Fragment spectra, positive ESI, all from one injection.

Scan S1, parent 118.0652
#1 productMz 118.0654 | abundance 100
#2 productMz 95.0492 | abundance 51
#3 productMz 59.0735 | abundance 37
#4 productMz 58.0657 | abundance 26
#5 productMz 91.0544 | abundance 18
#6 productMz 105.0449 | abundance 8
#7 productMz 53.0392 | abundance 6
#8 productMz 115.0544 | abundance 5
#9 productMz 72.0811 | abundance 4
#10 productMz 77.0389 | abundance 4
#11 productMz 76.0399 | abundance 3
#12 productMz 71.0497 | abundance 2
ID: Composition C8H8N+; not identified further. Retention time: 161 s.

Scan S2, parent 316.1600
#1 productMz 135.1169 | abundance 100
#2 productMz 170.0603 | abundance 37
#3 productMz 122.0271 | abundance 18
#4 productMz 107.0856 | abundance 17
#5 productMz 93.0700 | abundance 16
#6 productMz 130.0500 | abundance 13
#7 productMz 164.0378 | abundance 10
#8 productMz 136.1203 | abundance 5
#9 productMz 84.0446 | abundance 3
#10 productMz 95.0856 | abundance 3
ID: Ion formula probably C15H26NO4S+. Retention time: 165 s.
Assigned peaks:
- 170.0603 C11H8NO+
- 164.0378 C5H10NO3S+
- 135.1169 C10H15+
- 130.0500 C5H8NO3+
- 122.0271 C3H8NO2S+
- 107.0856 C8H11+
- 93.0700 C7H9+

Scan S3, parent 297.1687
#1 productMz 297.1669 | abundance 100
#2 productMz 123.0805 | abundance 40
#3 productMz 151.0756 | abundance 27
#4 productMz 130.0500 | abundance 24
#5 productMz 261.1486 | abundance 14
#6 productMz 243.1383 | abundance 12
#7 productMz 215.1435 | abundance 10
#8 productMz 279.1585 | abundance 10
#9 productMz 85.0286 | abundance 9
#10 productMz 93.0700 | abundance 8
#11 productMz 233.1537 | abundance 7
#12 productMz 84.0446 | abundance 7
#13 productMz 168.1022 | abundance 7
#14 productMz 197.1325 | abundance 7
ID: A weak lead: FA 14:1;O3, C14H26O5, [M+Na]+. Another ion of the same compound would help confirm this. Retention time: 170 s.
Assigned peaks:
- 297.1669 C14H26NaO5+ (precursor)
- 279.1585 C14H24NaO4+ (H2O lost)
- 151.0756 C9H11O2+
- 123.0805 C8H11O+
- 93.0700 C7H9+
- 85.0286 C4H5O2+

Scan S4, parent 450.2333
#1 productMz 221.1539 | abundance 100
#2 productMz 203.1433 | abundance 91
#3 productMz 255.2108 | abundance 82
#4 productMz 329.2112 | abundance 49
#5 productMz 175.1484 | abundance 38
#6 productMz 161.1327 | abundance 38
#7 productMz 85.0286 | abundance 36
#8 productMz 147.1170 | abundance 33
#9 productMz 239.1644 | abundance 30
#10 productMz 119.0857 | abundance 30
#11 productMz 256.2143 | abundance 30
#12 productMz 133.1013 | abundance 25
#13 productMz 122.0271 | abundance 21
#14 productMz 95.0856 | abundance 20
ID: Ion formula probably C20H36NO10+. This scan alone may not settle the call. Retention time: 172 s.
Assigned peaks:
- 255.2108 C19H27+
- 239.1644 C14H23O3+
- 221.1539 C14H21O2+
- 203.1433 C14H19O+
- 175.1484 C13H19+
- 161.1327 C12H17+
- 147.1170 C11H15+
- 133.1013 C10H13+
- 119.0857 C9H11+
- 95.0856 C7H11+
- 85.0286 C4H5O2+

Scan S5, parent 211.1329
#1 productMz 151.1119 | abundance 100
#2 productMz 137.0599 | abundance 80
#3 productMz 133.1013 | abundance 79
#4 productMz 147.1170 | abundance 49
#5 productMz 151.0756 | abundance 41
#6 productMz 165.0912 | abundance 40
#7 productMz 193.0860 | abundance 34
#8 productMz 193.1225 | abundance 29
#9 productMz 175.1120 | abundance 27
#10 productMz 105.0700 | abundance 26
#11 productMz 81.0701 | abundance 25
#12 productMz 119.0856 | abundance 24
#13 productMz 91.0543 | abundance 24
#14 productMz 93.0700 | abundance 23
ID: Likely Jasmonic acid, CCC=CCC1C(=O)CCC1CC(=O)O (C12H18O3, [M+H]+). Retention time: 173 s.
Assigned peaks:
- 193.1225 C12H17O2+ (H2O lost)
- 175.1120 C12H15O+ (2 H2O lost)
- 165.0912 C10H13O2+ (C2H6O lost)
- 151.1119 C10H15O+ from *C1CCC(=O)C1CC=CCC
- 151.0756 C9H11O2+ (C3H8O lost)
- 147.1170 C11H15+ (CH2O2 + H2O lost)
- 137.0599 C8H9O2+ (C4H10O lost)
- 133.1013 C10H13+ (C2H6O3 lost)
- 119.0856 C9H11+ (C3H8O3 lost)
- 105.0700 C8H9+
- 93.0700 C7H9+
- 91.0543 C7H7+
- 81.0701 C6H9+
Ranked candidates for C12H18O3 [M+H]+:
- Jasmonic acid, CCC=CCC1C(=O)CCC1CC(=O)O 0.80
- something else 0.20

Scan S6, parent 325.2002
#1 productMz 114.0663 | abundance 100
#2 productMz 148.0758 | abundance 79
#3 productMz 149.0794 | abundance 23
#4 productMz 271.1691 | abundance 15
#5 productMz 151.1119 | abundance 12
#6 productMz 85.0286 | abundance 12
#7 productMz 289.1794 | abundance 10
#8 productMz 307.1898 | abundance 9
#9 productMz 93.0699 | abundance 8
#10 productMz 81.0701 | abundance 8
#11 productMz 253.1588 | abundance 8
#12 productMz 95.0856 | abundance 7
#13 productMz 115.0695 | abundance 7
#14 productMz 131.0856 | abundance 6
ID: Ion formula probably C18H29O5+. This scan alone may not settle the call. Retention time: 173 s.

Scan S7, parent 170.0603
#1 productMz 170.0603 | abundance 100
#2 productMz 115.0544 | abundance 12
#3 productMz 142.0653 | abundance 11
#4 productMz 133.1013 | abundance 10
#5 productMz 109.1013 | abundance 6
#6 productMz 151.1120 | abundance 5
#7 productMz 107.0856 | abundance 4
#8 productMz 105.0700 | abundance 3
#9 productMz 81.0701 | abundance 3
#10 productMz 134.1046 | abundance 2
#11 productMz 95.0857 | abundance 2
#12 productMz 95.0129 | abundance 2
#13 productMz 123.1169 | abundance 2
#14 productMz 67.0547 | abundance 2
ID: Composition C11H8NO+; not identified further. Retention time: 179 s.

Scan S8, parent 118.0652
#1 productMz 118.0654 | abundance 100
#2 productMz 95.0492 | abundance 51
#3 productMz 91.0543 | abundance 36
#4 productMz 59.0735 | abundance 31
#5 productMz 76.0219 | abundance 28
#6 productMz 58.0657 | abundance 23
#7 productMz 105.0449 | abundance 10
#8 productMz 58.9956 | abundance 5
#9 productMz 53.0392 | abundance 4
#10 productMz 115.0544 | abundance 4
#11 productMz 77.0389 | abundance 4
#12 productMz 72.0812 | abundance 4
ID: Composition C8H8N+; not identified further. Retention time: 182 s.

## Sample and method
Sample origin: Homo sapiens
Instrument: Q Exactive
Material: urine
Extract: methanol
Method: C18 positive ESI, Q Exactive
Clinical group: healthy
Study: Amerindians UrbanizationGradient
